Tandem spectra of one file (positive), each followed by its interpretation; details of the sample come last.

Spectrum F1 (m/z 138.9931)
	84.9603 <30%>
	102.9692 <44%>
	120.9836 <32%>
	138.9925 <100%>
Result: Likely calcium adduct ion: CaCH7O5+. It comes off at 3.7 min.

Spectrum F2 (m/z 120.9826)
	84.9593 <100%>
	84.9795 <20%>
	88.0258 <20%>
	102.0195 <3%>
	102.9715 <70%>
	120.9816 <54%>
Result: Reads as inorganic or metal-containing ion. This scan alone may not settle the call. It comes off at 3.7 min.

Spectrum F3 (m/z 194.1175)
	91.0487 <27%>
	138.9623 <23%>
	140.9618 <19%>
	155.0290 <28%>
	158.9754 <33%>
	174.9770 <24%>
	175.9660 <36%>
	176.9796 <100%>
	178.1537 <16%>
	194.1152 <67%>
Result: Reads as inorganic or metal-containing ion. This scan alone may not settle the call. It comes off at 3.2 min.

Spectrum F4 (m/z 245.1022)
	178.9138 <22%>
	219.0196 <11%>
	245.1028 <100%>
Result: Best ion formula, uncertain: C12H13N4O2+. Possibly formed in the source. It comes off at 3.5 min.

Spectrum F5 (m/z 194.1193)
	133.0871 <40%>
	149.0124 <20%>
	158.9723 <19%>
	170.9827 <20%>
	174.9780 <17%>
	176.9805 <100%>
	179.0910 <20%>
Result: Reads as inorganic or metal-containing ion. It comes off at 3.7 min.

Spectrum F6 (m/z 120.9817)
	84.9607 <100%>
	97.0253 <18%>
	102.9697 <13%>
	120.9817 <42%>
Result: Reads as inorganic or metal-containing ion. This scan alone may not settle the call. It comes off at 3.2 min.

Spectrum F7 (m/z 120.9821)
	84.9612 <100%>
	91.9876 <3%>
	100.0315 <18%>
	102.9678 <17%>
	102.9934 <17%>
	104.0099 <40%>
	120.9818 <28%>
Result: Reads as inorganic or metal-containing ion. This scan alone may not settle the call. It comes off at 3.8 min.

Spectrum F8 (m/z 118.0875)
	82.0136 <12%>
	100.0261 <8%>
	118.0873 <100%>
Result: Best ion formula, uncertain: C5H12NO2+. This scan alone may not settle the call. It comes off at 3.0 min.

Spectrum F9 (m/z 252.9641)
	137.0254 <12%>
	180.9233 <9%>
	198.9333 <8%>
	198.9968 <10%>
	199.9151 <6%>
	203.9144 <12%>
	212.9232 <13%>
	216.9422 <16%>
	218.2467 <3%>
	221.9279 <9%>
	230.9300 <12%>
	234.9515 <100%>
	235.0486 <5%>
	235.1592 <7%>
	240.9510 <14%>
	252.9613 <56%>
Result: Reads as inorganic or metal-containing ion. This scan alone may not settle the call. It comes off at 3.8 min.

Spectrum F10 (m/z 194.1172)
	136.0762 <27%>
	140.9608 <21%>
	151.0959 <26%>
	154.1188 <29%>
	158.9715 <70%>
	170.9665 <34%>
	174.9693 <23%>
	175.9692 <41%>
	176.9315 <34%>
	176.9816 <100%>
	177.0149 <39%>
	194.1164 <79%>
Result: Best ion formula, uncertain: C11H16NO2+. This scan alone may not settle the call. Much of the strong signal is not assigned to this ion. It comes off at 3.2 min.

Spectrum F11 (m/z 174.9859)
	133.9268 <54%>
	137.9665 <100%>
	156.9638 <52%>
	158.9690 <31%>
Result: Reads as inorganic or metal-containing ion. This scan alone may not settle the call. It comes off at 3.3 min.

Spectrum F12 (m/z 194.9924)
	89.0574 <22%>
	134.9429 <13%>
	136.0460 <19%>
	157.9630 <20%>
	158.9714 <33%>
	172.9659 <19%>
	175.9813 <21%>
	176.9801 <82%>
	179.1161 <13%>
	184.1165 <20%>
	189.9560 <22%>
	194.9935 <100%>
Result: Reads as inorganic or metal-containing ion. This scan alone may not settle the call. It comes off at 3.4 min.

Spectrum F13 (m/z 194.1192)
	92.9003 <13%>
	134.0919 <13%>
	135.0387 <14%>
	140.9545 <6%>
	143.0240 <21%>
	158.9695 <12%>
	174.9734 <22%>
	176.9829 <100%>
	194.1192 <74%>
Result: Best ion formula, uncertain: C11H16NO2+. Much of the strong signal is not assigned to this ion. It comes off at 3.3 min.

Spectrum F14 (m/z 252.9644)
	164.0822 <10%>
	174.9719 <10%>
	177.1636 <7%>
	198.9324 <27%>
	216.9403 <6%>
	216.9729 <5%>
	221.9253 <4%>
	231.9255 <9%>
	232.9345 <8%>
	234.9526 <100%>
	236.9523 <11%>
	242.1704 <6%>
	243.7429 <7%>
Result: Reads as inorganic or metal-containing ion. This scan alone may not settle the call. It comes off at 3.8 min.

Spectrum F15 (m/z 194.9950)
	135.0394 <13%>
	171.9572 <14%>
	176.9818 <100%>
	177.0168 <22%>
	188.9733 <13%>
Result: Reads as inorganic or metal-containing ion. This scan alone may not settle the call. It comes off at 3.3 min.

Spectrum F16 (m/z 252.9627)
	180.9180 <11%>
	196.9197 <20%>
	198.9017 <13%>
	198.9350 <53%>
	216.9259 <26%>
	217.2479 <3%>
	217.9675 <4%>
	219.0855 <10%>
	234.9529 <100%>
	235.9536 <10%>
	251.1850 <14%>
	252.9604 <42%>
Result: Reads as inorganic or metal-containing ion. It comes off at 3.8 min.

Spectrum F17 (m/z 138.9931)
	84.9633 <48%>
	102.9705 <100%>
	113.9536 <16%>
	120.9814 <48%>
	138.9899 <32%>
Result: Likely calcium adduct ion: CaCH7O5+. It comes off at 3.2 min.

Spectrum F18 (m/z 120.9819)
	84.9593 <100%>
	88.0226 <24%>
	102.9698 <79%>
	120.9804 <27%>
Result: Reads as inorganic or metal-containing ion. This scan alone may not settle the call. It comes off at 3.3 min.

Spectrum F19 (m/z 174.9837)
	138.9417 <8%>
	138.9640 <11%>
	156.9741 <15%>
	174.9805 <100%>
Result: Reads as inorganic or metal-containing ion. This scan alone may not settle the call. It comes off at 3.2 min.

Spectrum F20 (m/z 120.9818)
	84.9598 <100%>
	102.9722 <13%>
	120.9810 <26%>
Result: Reads as inorganic or metal-containing ion. This scan alone may not settle the call. It comes off at 3.5 min.

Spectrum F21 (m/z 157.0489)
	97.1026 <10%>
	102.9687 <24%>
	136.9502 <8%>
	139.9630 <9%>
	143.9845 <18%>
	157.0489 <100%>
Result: Best ion formula, uncertain: C7H9O4+. This ion alone may not settle the call. It comes off at 3.0 min.

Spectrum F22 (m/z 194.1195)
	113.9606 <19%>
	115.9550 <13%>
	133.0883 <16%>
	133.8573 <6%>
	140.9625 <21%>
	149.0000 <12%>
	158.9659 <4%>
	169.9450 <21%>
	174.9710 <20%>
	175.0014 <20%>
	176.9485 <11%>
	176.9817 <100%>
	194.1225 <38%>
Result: Best ion formula, uncertain: C11H16NO2+. This scan alone may not settle the call. Much of the strong signal is not assigned to this ion. It comes off at 3.1 min.

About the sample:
Instrument: maXis
Run type: blank
Method: C18 reverse phase, ESI positive, maXis
Study: Shiseido skin samples
Accession: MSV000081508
